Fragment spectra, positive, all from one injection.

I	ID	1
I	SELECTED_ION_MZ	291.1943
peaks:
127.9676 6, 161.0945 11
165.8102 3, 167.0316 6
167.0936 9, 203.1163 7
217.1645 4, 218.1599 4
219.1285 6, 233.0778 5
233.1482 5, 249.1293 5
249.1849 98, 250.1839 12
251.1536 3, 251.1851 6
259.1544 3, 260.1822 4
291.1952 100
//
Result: The ion is C18H27O3+. A better scan would help confirm this. RT = 5.7 min.
Possible structures for C18H26O3 [M+H]+ (probability): 0.13 Octinoxate, CCCCC(CC)COC(=O)C=Cc1ccc(OC)cc1; 0.87 other
Assigned peaks: 291.1952 precursor; 249.1849 C16H25O2+ (loss of C2H2O); 161.0945 C11H13O+ (loss of C7H14O2)

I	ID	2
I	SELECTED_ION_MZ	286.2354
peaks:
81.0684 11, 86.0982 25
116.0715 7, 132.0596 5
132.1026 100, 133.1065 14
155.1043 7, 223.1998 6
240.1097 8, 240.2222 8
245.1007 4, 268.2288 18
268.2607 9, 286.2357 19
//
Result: Ion C16H32NO3+, likely [M+H]+ of C16H31NO3; structure open. A better scan would help confirm this. RT = 5.7 min.
Possible structures for C16H31NO3 [M+H]+ (probability): 0.21 2-(decanoylamino)hexanoic acid, CCCCCCCCCC(=O)NC(CCCC)C(=O)O; 0.09 Leu-C10:0, CCCCCCCCCC(=O)NC(CC(C)C)C(=O)O; 0.03 2-(decanoylamino)-3-methylpentanoic acid, CCCCCCCCCC(=O)NC(C(=O)O)C(C)CC (in silico); 0.67 other
Assigned peaks: 286.2357 precursor; 268.2288 C16H30NO2+ (loss of H2O); 132.1026 C6H14NO2+ (loss of C10H18O); 116.0715 C5H10NO2+ (loss of C11H22O); 86.0982 C5H12N+; 81.0684 C6H9+

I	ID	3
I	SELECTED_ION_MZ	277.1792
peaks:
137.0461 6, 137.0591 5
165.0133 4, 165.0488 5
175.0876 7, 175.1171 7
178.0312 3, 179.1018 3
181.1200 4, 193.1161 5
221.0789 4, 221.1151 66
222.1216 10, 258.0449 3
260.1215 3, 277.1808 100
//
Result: Tentative composition C17H25O3+. A better scan would help confirm this. RT = 5.7 min.
Assigned peaks: 277.1808 precursor; 221.1151 C13H17O3+ (loss of C4H8); 181.1200 C11H17O2+ (loss of C6H8O); 137.0591 C8H9O2+ (loss of C9H16O)

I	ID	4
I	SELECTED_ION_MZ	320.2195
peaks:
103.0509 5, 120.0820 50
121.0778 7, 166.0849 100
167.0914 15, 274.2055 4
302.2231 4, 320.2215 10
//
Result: [M+H]+ of C19H29NO3; best candidate, uncertain: Phe-C10:0, CCCCCCCCCC(=O)NC(Cc1ccccc1)C(=O)O. A better scan would help confirm this. RT = 5.7 min.
Possible structures for C19H29NO3 [M+H]+ (probability): 0.59 Phe-C10:0, CCCCCCCCCC(=O)NC(Cc1ccccc1)C(=O)O; 0.41 other
Assigned peaks: 320.2215 precursor; 166.0849 C9H12NO2+ (loss of C10H18O); 120.0820 C8H10N+

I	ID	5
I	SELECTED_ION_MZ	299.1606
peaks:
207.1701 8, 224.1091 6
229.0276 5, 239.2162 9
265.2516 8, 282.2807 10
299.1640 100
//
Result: Tentative composition C17H24NaO3+. This ion alone may not settle the call. RT = 5.7 min

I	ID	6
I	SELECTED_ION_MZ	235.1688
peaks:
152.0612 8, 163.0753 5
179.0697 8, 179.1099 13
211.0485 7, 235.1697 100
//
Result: The ion is C15H23O2+. A better scan would help confirm this. RT = 5.9 min

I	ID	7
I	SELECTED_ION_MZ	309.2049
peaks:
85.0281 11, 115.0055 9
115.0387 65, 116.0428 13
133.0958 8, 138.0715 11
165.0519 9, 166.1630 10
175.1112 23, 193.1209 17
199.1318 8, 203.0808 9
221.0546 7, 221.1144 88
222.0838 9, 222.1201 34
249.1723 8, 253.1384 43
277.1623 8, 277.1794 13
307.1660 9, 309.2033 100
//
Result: Tentative composition C18H29O4+. A better scan would help confirm this. RT = 5.9 min.
Assigned peaks: 309.2033 precursor; 277.1794 C17H25O3+ (loss of CH4O); 221.1144 C13H17O3+ (loss of C5H12O); 199.1318 C11H19O3+ (loss of C7H10O); 193.1209 C12H17O2+ (loss of C6H12O2); 175.1112 C12H15O+ (loss of C6H14O3); 115.0387 C5H7O3+ (loss of C13H22O); 85.0281 C4H5O2+

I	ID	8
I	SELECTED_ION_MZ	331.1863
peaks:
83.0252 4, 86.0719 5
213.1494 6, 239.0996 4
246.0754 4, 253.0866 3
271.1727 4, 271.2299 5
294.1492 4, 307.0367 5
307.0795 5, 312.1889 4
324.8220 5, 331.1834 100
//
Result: Tentative composition C18H28NaO4+. This ion alone may not settle the call. RT = 5.9 min

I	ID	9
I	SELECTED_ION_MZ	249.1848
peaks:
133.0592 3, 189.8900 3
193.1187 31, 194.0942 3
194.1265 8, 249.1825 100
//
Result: The ion is C16H25O2+. A better scan would help confirm this. RT = 5.9 min

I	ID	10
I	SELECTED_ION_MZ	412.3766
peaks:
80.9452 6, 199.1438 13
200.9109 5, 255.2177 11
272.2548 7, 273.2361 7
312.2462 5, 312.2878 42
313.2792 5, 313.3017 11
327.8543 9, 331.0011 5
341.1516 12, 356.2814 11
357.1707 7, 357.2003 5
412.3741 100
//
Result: The ion is C25H50NO3+. A better scan would help confirm this. RT = 6.0 min

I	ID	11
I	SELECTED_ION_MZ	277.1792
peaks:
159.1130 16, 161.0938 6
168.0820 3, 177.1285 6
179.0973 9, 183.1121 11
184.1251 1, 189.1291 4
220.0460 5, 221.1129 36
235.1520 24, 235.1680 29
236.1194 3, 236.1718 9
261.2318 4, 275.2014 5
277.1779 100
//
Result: The ion is C17H25O3+. A better scan would help confirm this. RT = 6.1 min

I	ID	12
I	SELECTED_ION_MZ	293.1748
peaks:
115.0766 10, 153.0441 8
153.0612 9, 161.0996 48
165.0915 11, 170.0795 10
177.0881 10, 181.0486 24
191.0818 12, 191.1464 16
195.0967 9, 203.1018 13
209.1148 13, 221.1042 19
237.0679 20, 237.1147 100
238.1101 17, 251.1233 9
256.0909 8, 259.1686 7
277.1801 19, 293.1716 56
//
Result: Tentative composition C17H25O4+. A better scan would help confirm this. Some main peaks are unassigned, so the spectrum may be mixed. RT = 6.1 min

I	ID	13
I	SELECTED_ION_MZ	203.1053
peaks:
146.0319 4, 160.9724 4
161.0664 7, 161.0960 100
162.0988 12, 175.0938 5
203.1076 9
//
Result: Tentative composition C13H15O2+. RT = 6.1 min.
Possible structures for C13H14O2 [M+H]+ (probability): 0.30 octadecanoyl-[ACP], C=C(C)C1Cc2cc(C(C)=O)ccc2O1; 0.04 CC(=O)c1ccc2c(c1)C=CC(C)(C)O2; 0.66 other
Assigned peaks: 203.1076 precursor; 161.0960 C11H13O+ (loss of C2H2O)

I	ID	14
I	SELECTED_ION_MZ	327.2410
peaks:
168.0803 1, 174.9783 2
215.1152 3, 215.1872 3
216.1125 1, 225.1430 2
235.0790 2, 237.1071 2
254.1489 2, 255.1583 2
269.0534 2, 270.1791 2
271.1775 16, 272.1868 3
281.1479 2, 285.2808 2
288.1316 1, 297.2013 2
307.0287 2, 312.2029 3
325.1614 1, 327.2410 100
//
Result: Tentative composition C21H31N2O+. A better scan would help confirm this. RT = 6.2 min

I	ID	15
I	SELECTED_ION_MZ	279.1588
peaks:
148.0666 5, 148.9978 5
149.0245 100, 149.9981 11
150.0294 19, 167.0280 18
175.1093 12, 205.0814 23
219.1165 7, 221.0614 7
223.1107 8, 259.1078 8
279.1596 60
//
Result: [M+H]+ of C16H22O4; a weak lead is Dibutyl phthalate, CCCCOC(=O)c1ccccc1C(=O)OCCCC or something close to it. Class: Benzene and substituted derivatives. A better scan would help confirm this. RT = 6.3 min.
Possible structures for C16H22O4 [M+H]+ (probability): 0.47 Dibutyl phthalate, CCCCOC(=O)c1ccccc1C(=O)OCCCC; 0.06 Butyl isobutyl phthalate, CCCCOC(=O)c1ccccc1C(=O)OCC(C)C; 0.47 other
Assigned peaks: 279.1596 precursor; 149.0245 C8H5O3+ (loss of C8H18O)

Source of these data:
Sample origin: Staphylococcus cohnii
Mass spectrometer: maXis
Setting: healthy human skin isolate
Medium: Tryptic Soy Broth
Material: bacterial culture supernatant extract
Extract: methanol
Data set: Staphylococcus healthy skin isolates
Repository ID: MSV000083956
